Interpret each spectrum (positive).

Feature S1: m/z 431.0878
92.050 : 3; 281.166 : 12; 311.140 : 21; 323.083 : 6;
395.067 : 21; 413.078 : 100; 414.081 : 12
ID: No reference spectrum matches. Formula candidates: C23H15N2O7+ (score 0.81, explains 57%). If right, neutral C23H14N2O7, [M+H]+. If C23H15N2O7+: fragment formulas: 413.078 C23H13N2O6+, 323.083 C21H11N2O2+. Mass differences fit H2O to 413.078. Retention time: 10.7 min.

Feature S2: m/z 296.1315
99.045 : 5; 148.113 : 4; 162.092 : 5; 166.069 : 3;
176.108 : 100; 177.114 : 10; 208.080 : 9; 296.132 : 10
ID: Tentative composition C15H22NO3S+. Retention time: 8.6 min.
Fragment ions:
- 99.045 C5H7O2+
- 148.113 C10H14N+
- 162.092 C10H12NO+
- 176.108 C11H14NO+
- 208.080 C11H14NOS+ (loss of C4H8O2)
- 296.132 precursor

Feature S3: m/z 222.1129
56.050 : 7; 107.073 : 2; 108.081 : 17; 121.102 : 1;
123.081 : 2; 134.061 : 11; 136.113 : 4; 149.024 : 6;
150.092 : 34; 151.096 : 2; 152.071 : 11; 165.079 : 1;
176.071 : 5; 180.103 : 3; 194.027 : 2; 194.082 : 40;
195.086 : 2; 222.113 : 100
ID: [M+H]+ of C12H15NO3; a weak lead is ethyl 4-[acetyl(methyl)amino]benzoate, CCOC(=O)c1ccc(N(C)C(C)=O)cc1 or something close to it. Likely class: Benzene and substituted derivatives. Retention time: 14.3 min.
Fragment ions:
- 56.050 C3H6N+
- 108.081 C7H10N+
- 123.081 C8H11O+ (loss of C4H5NO2)
- 134.061 C8H8NO+ (loss of C4H8O2)
- 136.113 C9H14N+ (loss of C3H2O3)
- 149.024 C8H5O3+ (loss of C4H11N)
- 150.092 C9H12NO+ (loss of C3H4O2)
- 152.071 C8H10NO2+ (loss of C4H6O)
- 176.071 C10H10NO2+ (loss of C2H6O)
- 180.103 C10H14NO2+ (loss of C2H2O)
- 194.082 C10H12NO3+ (loss of C2H4)
- 222.113 precursor
Chance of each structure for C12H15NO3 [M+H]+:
- ethyl 4-[acetyl(methyl)amino]benzoate, CCOC(=O)c1ccc(N(C)C(C)=O)cc1: 0.36
- not listed: 0.64

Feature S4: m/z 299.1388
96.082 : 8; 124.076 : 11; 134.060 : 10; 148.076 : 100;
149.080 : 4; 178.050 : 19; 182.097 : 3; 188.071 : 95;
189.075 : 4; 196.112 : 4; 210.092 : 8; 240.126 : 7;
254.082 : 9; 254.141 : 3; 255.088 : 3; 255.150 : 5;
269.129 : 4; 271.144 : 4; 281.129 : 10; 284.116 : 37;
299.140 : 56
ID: Ion formula C17H19N2O3+; adduct and structure open. A better scan would help confirm this. Retention time: 13.2 min.
Fragment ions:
- 96.082 C6H10N+
- 124.076 C7H10NO+
- 134.060 C8H8NO+
- 148.076 C9H10NO+
- 178.050 C9H8NO3+
- 188.071 C11H10NO2+
- 210.092 C14H12NO+ (loss of C3H7NO2)
- 254.082 C15H12NO3+ (loss of C2H7N)
- 255.150 C16H19N2O+ (loss of CO2)
- 281.129 C17H17N2O2+ (loss of H2O)
- 284.116 C16H16N2O3+•
- 299.140 precursor

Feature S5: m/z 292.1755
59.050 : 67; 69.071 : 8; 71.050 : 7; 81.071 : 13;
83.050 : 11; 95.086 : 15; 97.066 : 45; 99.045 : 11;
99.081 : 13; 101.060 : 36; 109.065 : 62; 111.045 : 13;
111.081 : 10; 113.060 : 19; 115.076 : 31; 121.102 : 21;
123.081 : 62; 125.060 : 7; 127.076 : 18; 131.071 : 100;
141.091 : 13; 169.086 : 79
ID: C13H26NO6+; most likely C13H22O6 as [M+NH4]+. No structure assigned. Retention time: 8.9 min.
Fragment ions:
- 59.050 C3H7O+
- 69.071 C5H9+
- 71.050 C4H7O+
- 81.071 C6H9+
- 83.050 C5H7O+
- 95.086 C7H11+
- 97.066 C6H9O+
- 99.045 C5H7O2+
- 99.081 C6H11O+
- 101.060 C5H9O2+
- 109.065 C7H9O+
- 111.045 C6H7O2+
- 111.081 C7H11O+
- 113.060 C6H9O2+
- 115.076 C6H11O2+
- 121.102 C9H13+
- 123.081 C8H11O+
- 125.060 C7H9O2+
- 127.076 C7H11O2+
- 131.071 C6H11O3+
- 141.091 C8H13O2+

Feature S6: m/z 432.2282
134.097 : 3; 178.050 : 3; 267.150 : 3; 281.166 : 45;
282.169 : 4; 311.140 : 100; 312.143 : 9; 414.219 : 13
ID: Tentative composition C26H30N3O3+. Retention time: 9.8 min.
Fragment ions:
- 281.166 C18H21N2O+
- 311.140 C18H19N2O3+
- 414.219 C26H28N3O2+ (loss of H2O)

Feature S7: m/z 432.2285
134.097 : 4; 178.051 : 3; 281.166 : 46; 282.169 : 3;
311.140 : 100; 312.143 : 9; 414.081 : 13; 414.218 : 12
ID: Tentative composition C26H30N3O3+. Retention time: 10.5 min.
Fragment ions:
- 134.097 C9H12N+
- 281.166 C18H21N2O+
- 311.140 C18H19N2O3+
- 414.218 C26H28N3O2+ (loss of H2O)

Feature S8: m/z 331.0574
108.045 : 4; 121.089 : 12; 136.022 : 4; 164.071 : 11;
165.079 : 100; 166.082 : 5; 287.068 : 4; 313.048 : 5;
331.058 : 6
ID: Tentative composition C16H15N2O2S2+. Retention time: 14.4 min.
Fragment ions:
- 108.045 C6H6NO+
- 121.089 C8H11N+•
- 136.022 C7H6NS+
- 164.071 C9H10NO2+
- 165.079 C9H11NO2+•
- 313.048 C16H13N2OS2+ (loss of H2O)
- 331.058 precursor

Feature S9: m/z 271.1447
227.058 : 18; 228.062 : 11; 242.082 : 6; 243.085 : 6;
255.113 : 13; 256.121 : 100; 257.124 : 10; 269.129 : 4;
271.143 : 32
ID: C16H19N2O2+; most likely C16H18N2O2 as [M+H]+. No structure assigned. Retention time: 12.8 min.

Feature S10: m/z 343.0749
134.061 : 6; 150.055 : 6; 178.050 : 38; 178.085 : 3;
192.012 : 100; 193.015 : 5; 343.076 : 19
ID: C17H15N2O4S+; most likely C17H14N2O4S as [M+H]+. No structure assigned. Retention time: 11.6 min.
Fragment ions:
- 134.061 C8H8NO+
- 150.055 C8H8NO2+
- 178.050 C9H8NO3+
- 192.012 C9H6NO2S+
- 343.076 precursor

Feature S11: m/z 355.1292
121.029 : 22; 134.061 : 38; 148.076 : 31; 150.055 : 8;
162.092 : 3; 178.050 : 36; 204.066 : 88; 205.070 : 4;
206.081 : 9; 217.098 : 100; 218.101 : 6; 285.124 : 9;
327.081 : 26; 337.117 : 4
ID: C19H19N2O5+; most likely C19H18N2O5 as [M+H]+. No structure assigned. Retention time: 10.8 min.
Fragment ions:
- 121.029 C7H5O2+
- 134.061 C8H8NO+
- 148.076 C9H10NO+
- 150.055 C8H8NO2+
- 178.050 C9H8NO3+
- 204.066 C11H10NO3+
- 206.081 C11H12NO3+
- 217.098 C12H13N2O2+
- 285.124 C16H17N2O3+ (loss of C3H2O2)

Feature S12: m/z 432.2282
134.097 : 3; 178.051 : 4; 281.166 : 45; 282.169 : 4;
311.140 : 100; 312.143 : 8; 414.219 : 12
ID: Tentative composition C26H30N3O3+. Retention time: 9.1 min.
Fragment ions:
- 281.166 C18H21N2O+
- 311.140 C18H19N2O3+
- 414.219 C26H28N3O2+ (loss of H2O)

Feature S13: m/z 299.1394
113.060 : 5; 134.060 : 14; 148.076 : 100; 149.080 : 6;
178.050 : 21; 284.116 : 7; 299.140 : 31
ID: C17H19N2O3+; most likely C17H18N2O3 as [M+H]+. No structure assigned. A better scan would help confirm this. Retention time: 12.4 min.
Fragment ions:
- 113.060 C6H9O2+
- 134.060 C8H8NO+
- 148.076 C9H10NO+
- 178.050 C9H8NO3+
- 299.140 precursor

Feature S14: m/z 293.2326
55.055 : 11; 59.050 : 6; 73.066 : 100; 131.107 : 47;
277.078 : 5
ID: C15H33O5+; most likely C15H32O5 as [M+H]+. No structure assigned. Likely class: Organooxygen compounds. Retention time: 10.0 min.
Fragment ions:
- 55.055 C4H7+
- 59.050 C3H7O+
- 73.066 C4H9O+
- 131.107 C7H15O2+
Chance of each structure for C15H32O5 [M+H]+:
- 1-ethoxy-2-[2-[2-(2-methoxypropoxy)propoxy]propoxy]propane, CCOCC(C)OCC(C)OCC(C)OCC(C)OC: 0.19
- 2-[2-[2-(2-ethoxypropoxy)propoxy]propoxy]-1-methoxypropane, CCOC(C)COC(C)COC(C)COC(C)COC: 0.06
- not listed: 0.75

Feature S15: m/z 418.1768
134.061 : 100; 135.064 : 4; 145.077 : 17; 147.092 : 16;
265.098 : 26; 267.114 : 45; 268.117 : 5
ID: C24H24N3O4+; most likely C24H23N3O4 as [M+H]+. No structure assigned. Retention time: 13.8 min.
Fragment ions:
- 134.061 C8H8NO+
- 145.077 C9H9N2+
- 147.092 C9H11N2+
- 265.098 C16H13N2O2+
- 267.114 C16H15N2O2+

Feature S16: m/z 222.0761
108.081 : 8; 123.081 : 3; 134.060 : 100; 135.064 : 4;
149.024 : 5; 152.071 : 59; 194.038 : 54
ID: C11H12NO4+; most likely C11H11NO4 as [M+H]+. No structure assigned. Likely class: Benzene and substituted derivatives. Retention time: 9.6 min.
Fragment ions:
- 108.081 C7H10N+
- 134.060 C8H8NO+ (loss of C3H4O3)
- 149.024 C8H5O3+ (loss of C3H7NO)
- 152.071 C8H10NO2+ (loss of C3H2O2)

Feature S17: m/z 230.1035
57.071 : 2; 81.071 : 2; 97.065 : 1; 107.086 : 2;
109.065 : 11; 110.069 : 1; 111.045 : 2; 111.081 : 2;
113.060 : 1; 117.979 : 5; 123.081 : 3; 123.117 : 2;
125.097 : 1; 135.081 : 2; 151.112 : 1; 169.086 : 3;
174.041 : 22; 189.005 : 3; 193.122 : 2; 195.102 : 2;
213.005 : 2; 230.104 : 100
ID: Tentative composition C10H16NO5+. Retention time: 11.4 min.
Fragment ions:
- 57.071 C4H9+
- 81.071 C6H9+
- 97.065 C6H9O+
- 107.086 C8H11+
- 109.065 C7H9O+
- 111.045 C6H7O2+
- 111.081 C7H11O+
- 113.060 C6H9O2+
- 117.979 C2NO5+
- 123.081 C8H11O+
- 123.117 C9H15+
- 125.097 C8H13O+
- 135.081 C9H11O+ (loss of CH5NO4)
- 169.086 C9H13O3+ (loss of CH3NO2)
- 174.041 C6H8NO5+ (loss of C4H8)
- 230.104 precursor

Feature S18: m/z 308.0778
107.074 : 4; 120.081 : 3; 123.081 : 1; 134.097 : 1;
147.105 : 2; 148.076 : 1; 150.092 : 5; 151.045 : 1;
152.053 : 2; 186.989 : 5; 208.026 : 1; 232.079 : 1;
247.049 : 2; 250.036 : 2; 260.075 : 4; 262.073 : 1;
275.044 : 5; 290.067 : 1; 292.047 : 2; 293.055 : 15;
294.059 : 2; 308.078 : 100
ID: Tentative composition C15H18NO2S2+. Retention time: 14.4 min.
Fragment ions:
- 107.074 C7H9N+•
- 120.081 C8H10N+
- 123.081 C8H11O+
- 134.097 C9H12N+
- 147.105 C10H13N+•
- 148.076 C9H10NO+
- 150.092 C9H12NO+
- 152.053 C8H10NS+
- 186.989 C7H7O2S2+
- 208.026 C10H10NS2+
- 247.049 C13H13NS2+•
- 260.075 C14H14NO2S+ (loss of CH4S)
- 262.073 C14H16NS2+ (loss of CH2O2)
- 275.044 C14H13NOS2+•
- 292.047 C14H14NO2S2+ (loss of CH4)
- 293.055 C14H15NO2S2+•
- 308.078 precursor

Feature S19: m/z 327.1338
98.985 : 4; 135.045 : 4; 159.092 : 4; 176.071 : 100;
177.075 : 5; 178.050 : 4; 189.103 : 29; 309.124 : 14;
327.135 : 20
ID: C18H19N2O4+; most likely C18H18N2O4 as [M+H]+. No structure assigned. Retention time: 9.5 min.
Fragment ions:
- 159.092 C10H11N2+
- 176.071 C10H10NO2+
- 178.050 C9H8NO3+
- 189.103 C11H13N2O+
- 309.124 C18H17N2O3+ (loss of H2O)
- 327.135 precursor

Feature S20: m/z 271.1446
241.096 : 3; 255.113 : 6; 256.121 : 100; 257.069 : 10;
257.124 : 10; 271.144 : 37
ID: C16H19N2O2+; most likely C16H18N2O2 as [M+H]+. No structure assigned. Retention time: 14.3 min.
Fragment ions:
- 256.121 C15H16N2O2+•
- 271.144 precursor
Chance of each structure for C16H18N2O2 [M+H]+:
- CN(C)c1ccc(N(C)c2ccc(C(=O)O)cc2)cc1 (in silico): 0.12
- not listed: 0.88

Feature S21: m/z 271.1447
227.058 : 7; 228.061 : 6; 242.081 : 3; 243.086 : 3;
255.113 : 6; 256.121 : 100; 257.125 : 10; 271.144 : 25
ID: C16H19N2O2+; most likely C16H18N2O2 as [M+H]+. No structure assigned. Retention time: 13.6 min.
Fragment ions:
- 256.121 C15H16N2O2+•
- 271.144 precursor
Chance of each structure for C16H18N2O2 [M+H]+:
- CN(C)c1ccc(N(C)c2ccc(C(=O)O)cc2)cc1 (in silico): 0.12
- not listed: 0.88

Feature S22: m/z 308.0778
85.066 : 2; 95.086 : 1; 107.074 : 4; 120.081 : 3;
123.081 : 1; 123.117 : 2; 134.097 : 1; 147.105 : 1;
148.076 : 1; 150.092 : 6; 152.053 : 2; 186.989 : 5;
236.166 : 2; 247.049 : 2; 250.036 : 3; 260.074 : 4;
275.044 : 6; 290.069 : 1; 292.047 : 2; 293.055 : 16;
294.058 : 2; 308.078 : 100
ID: Tentative composition C15H18NO2S2+. Retention time: 13.8 min.
Fragment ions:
- 85.066 C5H9O+
- 95.086 C7H11+
- 107.074 C7H9N+•
- 120.081 C8H10N+
- 123.081 C8H11O+
- 123.117 C9H15+
- 134.097 C9H12N+
- 148.076 C9H10NO+
- 150.092 C9H12NO+
- 152.053 C8H10NS+
- 186.989 C7H7O2S2+
- 250.036 C12H12NOS2+ (loss of C3H6O)
- 290.069 C15H16NOS2+ (loss of H2O)
- 292.047 C14H14NO2S2+ (loss of CH4)
- 293.055 C14H15NO2S2+•
- 308.078 precursor

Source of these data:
Method: hydroxyl derivatization
Run type: blank
Title: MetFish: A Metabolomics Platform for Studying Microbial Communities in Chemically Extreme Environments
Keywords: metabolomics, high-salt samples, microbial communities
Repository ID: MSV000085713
